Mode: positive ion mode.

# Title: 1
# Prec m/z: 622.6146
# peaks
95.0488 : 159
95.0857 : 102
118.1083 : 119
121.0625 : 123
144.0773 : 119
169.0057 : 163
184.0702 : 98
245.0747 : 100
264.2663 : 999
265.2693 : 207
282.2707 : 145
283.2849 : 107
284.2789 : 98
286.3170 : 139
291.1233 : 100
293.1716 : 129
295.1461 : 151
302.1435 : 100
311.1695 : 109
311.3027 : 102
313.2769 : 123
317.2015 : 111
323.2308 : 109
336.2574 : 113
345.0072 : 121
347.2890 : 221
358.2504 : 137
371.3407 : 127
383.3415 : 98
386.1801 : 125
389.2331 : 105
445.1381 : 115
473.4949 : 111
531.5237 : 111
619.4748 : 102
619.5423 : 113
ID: Ion formula probably C40H80NO3+. Much of the strong signal is not assigned to this ion. Observed at 538 s.

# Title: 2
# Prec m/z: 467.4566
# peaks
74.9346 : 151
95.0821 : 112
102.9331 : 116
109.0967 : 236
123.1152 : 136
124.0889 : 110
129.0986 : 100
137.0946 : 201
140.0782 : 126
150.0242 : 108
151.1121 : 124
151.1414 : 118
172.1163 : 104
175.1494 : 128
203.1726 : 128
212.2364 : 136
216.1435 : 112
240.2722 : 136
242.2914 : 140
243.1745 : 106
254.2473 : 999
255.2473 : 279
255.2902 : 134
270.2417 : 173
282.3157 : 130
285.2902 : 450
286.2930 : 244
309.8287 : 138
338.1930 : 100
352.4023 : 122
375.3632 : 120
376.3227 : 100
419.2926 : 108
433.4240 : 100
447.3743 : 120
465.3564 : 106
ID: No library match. Tentative formulas, best first: C29H59N2O2+ (score 0.14, explains 40%). Low-mass fragments fit 151.1121 C10H15O+. Observed at 618 s.

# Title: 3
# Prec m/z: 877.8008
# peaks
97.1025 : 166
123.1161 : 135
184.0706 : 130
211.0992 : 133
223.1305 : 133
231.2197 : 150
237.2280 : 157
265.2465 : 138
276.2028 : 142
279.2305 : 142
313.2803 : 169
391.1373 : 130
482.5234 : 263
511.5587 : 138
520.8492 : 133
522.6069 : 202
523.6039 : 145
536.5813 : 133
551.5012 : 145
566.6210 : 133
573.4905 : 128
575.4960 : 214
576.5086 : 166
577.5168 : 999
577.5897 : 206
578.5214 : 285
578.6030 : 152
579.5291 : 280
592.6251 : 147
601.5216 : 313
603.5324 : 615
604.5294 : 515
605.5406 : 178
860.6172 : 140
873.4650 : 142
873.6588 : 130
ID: Ion formula probably C55H106NO6+. The selected precursor is its M+1 isotope peak. Observed at 751 s.

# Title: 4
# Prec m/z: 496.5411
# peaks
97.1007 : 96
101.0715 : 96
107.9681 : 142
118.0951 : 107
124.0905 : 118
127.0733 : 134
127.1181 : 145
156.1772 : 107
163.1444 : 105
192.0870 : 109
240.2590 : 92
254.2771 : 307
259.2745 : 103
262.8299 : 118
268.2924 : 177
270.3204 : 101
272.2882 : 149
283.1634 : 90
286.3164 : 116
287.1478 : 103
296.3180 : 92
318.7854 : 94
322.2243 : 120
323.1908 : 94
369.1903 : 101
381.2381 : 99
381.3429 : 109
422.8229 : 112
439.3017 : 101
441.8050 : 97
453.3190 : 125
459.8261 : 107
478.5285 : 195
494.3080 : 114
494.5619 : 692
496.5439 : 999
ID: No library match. Formula: undetermined. Precursor loses H2O to 478.5285. Low-mass fragments fit 101.0715 C4H9N2O+, 97.1007 C7H13+. Observed at 786 s.

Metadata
Study organism: Pseudomonas aeruginosa group
Instrument: maXis
Material: sputum culture in artificial CF medium
Setting: pH 8
Data set: WinCF pH Experiments
